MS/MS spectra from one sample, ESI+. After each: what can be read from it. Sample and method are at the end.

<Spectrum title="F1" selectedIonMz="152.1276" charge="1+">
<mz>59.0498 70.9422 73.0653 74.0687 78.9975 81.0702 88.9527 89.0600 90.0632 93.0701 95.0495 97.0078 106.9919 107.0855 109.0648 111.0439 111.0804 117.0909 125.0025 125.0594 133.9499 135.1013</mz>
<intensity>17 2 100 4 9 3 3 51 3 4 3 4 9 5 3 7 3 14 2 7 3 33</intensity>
<ann>"C3H7O+ (loss of C3H11NO2)" "" "C4H9O+ (loss of C2H9NO2)" "" "" "" "" "C4H9O2+ (loss of C2H9NO)" "" "" "" "" "" "" "" "" "" "C6H13O2+ (loss of H2O + NH3)" "" "" "" "C6H15O3+ (loss of NH3)"</ann>
</Spectrum>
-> Tentatively 2-(2-Ethoxyethoxy)ethanol, CCOCCOCCO or a related isomer (C6H14O3, [M+NH4]+). Class: Organooxygen compounds. (p = 0.51). RT = 2.3 min.
Ranked candidates for C6H14O3 [M+NH4]+: 2-(2-Ethoxyethoxy)ethanol, CCOCCOCCO (0.39) | none of these (0.61)

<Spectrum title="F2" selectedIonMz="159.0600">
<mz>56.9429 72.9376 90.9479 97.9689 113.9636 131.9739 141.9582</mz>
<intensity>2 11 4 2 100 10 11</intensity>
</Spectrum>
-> Likely inorganic or metal-containing ion. (p = 0.80). RT = 2.2 min

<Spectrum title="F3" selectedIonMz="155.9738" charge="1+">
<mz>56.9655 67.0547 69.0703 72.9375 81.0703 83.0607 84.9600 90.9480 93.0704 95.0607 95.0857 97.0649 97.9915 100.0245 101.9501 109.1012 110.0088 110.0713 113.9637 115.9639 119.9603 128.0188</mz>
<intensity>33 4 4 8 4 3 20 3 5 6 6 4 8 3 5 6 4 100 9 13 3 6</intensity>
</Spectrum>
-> Formula: undetermined. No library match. RT = 1.2 min

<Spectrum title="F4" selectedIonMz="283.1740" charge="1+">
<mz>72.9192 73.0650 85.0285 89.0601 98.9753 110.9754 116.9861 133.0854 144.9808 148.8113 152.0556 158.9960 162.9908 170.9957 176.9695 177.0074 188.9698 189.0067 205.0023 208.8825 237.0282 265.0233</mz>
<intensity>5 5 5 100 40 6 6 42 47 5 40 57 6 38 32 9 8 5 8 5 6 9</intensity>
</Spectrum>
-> [M+H]+ of C12H26O7; best candidate, uncertain: Hexaethylene glycol, OCCOCCOCCOCCOCCOCCO. Some main peaks are unassigned, so the spectrum may be mixed. RT = 1.6 min

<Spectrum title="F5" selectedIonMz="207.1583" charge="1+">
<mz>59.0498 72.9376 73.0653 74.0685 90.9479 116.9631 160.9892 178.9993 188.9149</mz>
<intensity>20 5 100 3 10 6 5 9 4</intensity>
<ann>"C3H7O+" "" "C4H9O+" "" "" "" "" "" ""</ann>
</Spectrum>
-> Ion C10H23O4+, likely [M+H]+ of C10H22O4; structure open. Class: Organooxygen compounds. A better scan would help confirm this. (p = 0.91). RT = 3.3 min.
Ranked candidates for C10H22O4 [M+H]+: COCC(C)OCC(C)OCC(C)O (0.38) | 2-[2-(2-methoxypropoxy)propoxy]propan-1-ol, COC(C)COC(C)COC(C)CO (0.07) | 1-[2-(2-methoxypropoxy)propoxy]propan-2-ol, COC(C)COC(C)COCC(C)O (0.03) | 1-[2-(1-methoxypropan-2-yloxy)propoxy]propan-2-ol, COCC(C)OC(C)COCC(C)O (0.03) | 1-[1-(2-methoxypropoxy)propan-2-yloxy]propan-2-ol, COC(C)COCC(C)OCC(C)O (0.03) | none of these (0.46)

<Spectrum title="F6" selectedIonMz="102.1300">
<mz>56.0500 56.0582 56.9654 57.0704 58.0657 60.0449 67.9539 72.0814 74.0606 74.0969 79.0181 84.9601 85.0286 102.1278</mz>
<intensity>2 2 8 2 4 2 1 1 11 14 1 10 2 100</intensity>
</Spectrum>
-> Ion C6H16N+, likely [M+H]+ of C6H15N; structure open. RT = 1.9 min

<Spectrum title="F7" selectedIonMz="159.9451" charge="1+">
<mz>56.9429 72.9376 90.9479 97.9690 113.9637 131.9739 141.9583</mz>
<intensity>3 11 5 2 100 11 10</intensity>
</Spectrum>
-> Likely inorganic or metal-containing ion. (p = 0.80). RT = 2.6 min

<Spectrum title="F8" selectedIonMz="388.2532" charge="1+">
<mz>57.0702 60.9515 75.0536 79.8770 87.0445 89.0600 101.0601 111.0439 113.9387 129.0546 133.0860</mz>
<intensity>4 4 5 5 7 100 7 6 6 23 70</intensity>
<ann>"" "" "" "" "C4H7O2+" "C4H9O2+" "C5H9O2+" "C6H7O2+" "" "C6H9O3+" "C6H13O3+"</ann>
</Spectrum>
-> [M+NH4]+ of C16H34O9; probably Octaethylene glycol, OCCOCCOCCOCCOCCOCCOCCOCCO or a near isomer. Class: Organooxygen compounds. (p = 0.79). RT = 1.7 min.
Ranked candidates for C16H34O9 [M+NH4]+: Octaethylene glycol, OCCOCCOCCOCCOCCOCCOCCOCCO (0.43) | none of these (0.57)

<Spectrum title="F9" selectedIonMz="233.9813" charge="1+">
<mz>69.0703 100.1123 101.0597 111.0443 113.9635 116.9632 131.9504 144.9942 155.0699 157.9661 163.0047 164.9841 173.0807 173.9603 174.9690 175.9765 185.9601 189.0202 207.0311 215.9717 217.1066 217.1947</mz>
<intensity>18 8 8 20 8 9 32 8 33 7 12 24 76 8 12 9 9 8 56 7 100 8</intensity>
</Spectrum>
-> Formula: undetermined. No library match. RT = 1.6 min

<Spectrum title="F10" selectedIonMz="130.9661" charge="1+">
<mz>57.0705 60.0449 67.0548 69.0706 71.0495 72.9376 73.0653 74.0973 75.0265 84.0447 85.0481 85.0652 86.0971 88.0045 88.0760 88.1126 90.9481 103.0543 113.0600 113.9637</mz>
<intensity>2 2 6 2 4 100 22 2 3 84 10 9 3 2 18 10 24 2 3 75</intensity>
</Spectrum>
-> Reads as iron adduct ion (FeC2H5NO2+). (p = 0.97). RT = 2.2 min

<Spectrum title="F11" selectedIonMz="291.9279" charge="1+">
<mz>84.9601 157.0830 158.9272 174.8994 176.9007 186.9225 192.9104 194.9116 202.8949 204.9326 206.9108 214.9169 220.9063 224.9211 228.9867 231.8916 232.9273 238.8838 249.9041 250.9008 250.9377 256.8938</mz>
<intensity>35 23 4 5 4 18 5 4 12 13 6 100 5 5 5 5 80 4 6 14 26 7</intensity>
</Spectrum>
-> Likely inorganic or metal-containing ion. (p = 0.80). RT = 1.2 min

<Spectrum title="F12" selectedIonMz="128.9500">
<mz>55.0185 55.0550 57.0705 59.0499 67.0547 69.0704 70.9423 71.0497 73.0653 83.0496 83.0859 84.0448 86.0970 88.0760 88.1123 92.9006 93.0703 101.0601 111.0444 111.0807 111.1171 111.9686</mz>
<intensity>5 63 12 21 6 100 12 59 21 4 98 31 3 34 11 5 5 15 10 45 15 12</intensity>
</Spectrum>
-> Ion formula probably C2H3Cl2O2+. The call may need more than this one scan. Some main peaks are unassigned, so the spectrum may be mixed. RT = 2.4 min

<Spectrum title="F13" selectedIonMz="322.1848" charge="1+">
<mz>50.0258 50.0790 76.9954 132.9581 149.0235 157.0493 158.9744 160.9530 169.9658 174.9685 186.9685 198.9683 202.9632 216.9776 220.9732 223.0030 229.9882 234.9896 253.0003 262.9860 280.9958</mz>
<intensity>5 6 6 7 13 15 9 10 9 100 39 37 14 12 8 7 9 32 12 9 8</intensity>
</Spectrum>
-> Ion formula probably C12H29NNaO7+. This ion alone may not settle the call. Some main peaks are unassigned, so the spectrum may be mixed. RT = 1.7 min

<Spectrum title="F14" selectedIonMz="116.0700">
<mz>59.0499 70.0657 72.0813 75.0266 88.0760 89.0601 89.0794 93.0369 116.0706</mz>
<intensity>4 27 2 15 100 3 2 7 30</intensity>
<ann>"" "C4H8N+ (loss of CH2O2)" "" "" "C4H10NO+ (loss of CO)" "" "" "" "C5H10NO2+ (precursor)"</ann>
</Spectrum>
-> Ion C5H10NO2+, likely [M+H]+ of C5H9NO2; structure open. (p = 0.87). RT = 3.3 min

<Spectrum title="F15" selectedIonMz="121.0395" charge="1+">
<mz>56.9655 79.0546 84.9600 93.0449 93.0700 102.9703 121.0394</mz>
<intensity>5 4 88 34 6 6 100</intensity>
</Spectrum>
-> Ion formula probably C6H5N2O+. RT = 1.5 min

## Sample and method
Listed for the study as a whole: Bacteria, Fungi
Acquired on: Q Exactive Plus
Study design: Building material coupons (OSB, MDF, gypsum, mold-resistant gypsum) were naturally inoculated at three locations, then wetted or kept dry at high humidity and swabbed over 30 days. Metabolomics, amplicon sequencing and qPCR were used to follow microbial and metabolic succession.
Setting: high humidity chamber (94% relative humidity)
Material: building material coupon swab
Data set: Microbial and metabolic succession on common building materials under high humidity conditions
